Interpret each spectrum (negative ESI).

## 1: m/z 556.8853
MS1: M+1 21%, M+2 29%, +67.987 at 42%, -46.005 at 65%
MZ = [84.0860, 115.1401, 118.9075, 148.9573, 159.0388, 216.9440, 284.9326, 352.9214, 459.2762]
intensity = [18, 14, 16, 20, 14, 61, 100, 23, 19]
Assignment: Reads as inorganic or metal-containing ion. Observed at 2.4 min. Collision energy 25.

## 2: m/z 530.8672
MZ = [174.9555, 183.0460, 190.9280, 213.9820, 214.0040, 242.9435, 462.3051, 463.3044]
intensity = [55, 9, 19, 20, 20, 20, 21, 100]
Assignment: Reads as inorganic or metal-containing ion. The spectrum may be mixed. Observed at 2.4 min. Collision energy 25.

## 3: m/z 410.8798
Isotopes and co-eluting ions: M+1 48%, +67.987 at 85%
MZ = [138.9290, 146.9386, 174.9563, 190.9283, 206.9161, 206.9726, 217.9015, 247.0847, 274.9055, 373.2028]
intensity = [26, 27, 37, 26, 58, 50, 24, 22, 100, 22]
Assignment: Reads as inorganic or metal-containing ion. Observed at 2.5 min. Collision energy 25.

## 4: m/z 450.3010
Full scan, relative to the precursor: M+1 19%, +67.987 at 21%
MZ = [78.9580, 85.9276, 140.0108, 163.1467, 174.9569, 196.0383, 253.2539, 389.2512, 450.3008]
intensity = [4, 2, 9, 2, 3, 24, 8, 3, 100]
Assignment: Composition C22H45NO6P-; not identified further. Class: Glycerophospholipids. A better scan would help confirm this. Observed at 2.7 min. Collision energy 25.
Assigned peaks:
  450.3008 precursor
  253.2539 C17H33O-
  196.0383 C5H11NO5P-

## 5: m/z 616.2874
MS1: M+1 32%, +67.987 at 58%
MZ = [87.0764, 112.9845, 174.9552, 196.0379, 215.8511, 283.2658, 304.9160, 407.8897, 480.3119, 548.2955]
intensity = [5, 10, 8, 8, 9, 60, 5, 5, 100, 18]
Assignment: Candidate ion formulas, none certain: C24H47N3O13P-, score 0.09. Observed at 2.9 min. Collision energy 25.

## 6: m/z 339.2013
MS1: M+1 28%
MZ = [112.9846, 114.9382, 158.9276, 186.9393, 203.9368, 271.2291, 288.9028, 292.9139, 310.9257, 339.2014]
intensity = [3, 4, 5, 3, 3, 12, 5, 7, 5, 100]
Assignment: Ion formula probably C19H31O3S-. This spectrum alone may not be enough to confirm it. Observed at 2.9 min. Collision energy 25.

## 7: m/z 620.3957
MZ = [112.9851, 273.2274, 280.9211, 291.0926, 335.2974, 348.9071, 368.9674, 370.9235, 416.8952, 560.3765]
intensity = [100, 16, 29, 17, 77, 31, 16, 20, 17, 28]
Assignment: Composition C31H59NO9P-; not identified further. Some main peaks are unassigned, so the spectrum may be mixed. The spectrum may be mixed. Observed at 3.1 min. Collision energy 25.

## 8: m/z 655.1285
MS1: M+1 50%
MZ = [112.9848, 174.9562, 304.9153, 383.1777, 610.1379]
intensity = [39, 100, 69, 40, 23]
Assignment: Reads as inorganic or metal-containing ion. Observed at 3.1 min. Collision energy 25.

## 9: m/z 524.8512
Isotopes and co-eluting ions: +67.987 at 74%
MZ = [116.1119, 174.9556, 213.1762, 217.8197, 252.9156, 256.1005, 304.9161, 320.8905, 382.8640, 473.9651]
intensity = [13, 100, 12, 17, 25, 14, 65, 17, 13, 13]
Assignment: Reads as inorganic or metal-containing ion. Observed at 3.2 min. Collision energy 25.

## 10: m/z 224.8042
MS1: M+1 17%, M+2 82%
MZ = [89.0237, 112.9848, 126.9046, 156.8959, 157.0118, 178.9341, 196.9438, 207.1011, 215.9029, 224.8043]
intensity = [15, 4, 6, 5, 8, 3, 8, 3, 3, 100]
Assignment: Reads as inorganic or metal-containing ion. Observed at 3.2 min. Collision energy 25.

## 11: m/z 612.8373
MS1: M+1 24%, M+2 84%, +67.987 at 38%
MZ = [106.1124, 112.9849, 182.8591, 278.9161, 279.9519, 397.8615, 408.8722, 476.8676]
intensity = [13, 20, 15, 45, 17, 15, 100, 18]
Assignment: Reads as inorganic or metal-containing ion. Observed at 3.2 min. Collision energy 25.

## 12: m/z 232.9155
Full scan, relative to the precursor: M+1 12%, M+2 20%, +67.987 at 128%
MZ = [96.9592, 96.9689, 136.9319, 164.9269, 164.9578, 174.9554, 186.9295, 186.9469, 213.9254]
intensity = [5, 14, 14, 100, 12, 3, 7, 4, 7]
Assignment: Reads as inorganic or metal-containing ion. Observed at 3.3 min. Collision energy 25.

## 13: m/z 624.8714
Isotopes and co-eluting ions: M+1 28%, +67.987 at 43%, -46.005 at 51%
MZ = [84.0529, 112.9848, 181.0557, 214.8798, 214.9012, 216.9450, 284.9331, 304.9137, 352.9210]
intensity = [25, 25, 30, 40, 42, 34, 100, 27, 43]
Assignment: Reads as inorganic or metal-containing ion. Observed at 3.3 min. Collision energy 25.

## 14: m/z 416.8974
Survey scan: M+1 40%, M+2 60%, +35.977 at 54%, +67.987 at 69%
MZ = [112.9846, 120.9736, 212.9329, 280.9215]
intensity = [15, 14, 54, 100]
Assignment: Reads as inorganic or metal-containing ion. Observed at 3.5 min. Collision energy 25.

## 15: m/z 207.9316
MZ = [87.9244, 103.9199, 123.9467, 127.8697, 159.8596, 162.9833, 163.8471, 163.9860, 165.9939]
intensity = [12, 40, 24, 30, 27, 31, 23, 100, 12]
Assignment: Reads as inorganic or metal-containing ion. The spectrum may be mixed. Observed at 3.5 min. Collision energy 25.

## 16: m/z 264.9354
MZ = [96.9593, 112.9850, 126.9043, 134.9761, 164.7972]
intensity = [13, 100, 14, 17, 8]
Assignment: Reads as inorganic or metal-containing ion. The spectrum may be mixed. Observed at 3.5 min. Collision energy 25.

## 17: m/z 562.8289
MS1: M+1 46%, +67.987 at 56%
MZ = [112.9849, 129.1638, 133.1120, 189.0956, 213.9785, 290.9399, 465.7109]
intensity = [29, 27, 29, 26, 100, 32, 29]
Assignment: Reads as inorganic or metal-containing ion. Observed at 3.5 min. Collision energy 25.

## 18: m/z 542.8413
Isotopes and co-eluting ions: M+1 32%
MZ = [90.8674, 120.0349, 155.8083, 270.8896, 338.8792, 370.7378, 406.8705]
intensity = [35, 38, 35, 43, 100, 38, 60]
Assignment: Reads as inorganic or metal-containing ion. Observed at 3.5 min. Collision energy 25.

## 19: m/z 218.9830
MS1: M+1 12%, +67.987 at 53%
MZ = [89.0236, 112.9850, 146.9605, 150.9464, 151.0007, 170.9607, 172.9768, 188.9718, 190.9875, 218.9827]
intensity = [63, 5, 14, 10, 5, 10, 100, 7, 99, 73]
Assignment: Reads as inorganic or metal-containing ion. Observed at 3.6 min. Collision energy 25.

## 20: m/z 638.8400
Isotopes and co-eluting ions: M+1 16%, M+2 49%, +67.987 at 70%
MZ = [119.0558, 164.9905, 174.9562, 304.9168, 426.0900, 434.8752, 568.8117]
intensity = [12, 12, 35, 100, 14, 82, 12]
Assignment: Reads as inorganic or metal-containing ion. Observed at 3.6 min. Collision energy 25.

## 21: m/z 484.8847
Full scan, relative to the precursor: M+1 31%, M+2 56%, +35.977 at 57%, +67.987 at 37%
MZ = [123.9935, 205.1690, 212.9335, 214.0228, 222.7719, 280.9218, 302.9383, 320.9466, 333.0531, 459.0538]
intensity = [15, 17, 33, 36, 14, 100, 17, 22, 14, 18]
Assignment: Reads as inorganic or metal-containing ion. A better scan would help confirm this. Observed at 3.6 min. Collision energy 25.

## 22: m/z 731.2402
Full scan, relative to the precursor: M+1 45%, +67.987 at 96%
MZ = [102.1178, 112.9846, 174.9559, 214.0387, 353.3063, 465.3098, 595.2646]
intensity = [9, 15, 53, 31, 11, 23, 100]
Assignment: Unassigned. Observed at 3.8 min. Collision energy 25.

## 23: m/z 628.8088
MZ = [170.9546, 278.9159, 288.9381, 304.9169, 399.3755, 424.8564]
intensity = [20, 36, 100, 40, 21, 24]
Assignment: Reads as inorganic or metal-containing ion. Observed at 3.8 min. Collision energy 25.

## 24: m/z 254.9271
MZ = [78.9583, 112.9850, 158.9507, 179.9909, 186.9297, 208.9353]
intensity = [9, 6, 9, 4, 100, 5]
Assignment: Reads as inorganic or metal-containing ion. The spectrum may be mixed. Observed at 3.9 min. Collision energy 25.

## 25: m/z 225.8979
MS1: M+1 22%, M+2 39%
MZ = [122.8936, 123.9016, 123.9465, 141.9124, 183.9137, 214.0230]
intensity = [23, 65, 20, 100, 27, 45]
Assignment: Reads as inorganic or metal-containing ion. Observed at 4.0 min. Collision energy 25.

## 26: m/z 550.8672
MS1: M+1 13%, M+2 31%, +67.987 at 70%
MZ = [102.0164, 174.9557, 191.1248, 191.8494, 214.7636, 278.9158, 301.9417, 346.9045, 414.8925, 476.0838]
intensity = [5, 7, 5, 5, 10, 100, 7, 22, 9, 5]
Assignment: Reads as inorganic or metal-containing ion. Observed at 4.1 min. Collision energy 25.

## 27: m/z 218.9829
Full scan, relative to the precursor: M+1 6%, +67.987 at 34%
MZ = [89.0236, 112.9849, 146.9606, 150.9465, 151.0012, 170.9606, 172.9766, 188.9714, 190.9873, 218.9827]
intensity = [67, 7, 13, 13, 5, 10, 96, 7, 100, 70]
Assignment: Reads as inorganic or metal-containing ion. Observed at 4.1 min. Collision energy 25.

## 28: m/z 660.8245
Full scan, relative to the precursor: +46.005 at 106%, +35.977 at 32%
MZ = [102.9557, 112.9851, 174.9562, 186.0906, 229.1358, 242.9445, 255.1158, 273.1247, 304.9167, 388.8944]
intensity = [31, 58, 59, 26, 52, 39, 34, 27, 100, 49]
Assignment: Reads as inorganic or metal-containing ion. Observed at 4.2 min. Collision energy 25.

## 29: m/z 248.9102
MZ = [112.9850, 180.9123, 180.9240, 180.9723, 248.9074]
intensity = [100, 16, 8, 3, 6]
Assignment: Reads as inorganic or metal-containing ion. The spectrum may be mixed. Observed at 4.2 min. Collision energy 25.

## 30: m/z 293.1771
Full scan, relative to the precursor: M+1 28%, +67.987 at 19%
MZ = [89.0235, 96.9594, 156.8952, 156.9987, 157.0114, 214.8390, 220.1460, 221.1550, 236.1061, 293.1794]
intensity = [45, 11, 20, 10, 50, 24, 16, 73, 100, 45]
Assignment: Likely formula C17H26O4 ([M-H]-, ion C17H25O4-). Observed at 4.3 min. Collision energy 25.

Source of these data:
Organism: Homo sapiens
Instrument: ABI Sciex 6600 TripleTOF
Run details: strain: PLC/PRF/5 (PLC) hepatocellular carcinoma cell line; material: Cultured cells; genotype: wild type; chromatography: HILIC; ACQUITY UPLC BEH Amide (100 x 2.1mm,1.7um)
Title: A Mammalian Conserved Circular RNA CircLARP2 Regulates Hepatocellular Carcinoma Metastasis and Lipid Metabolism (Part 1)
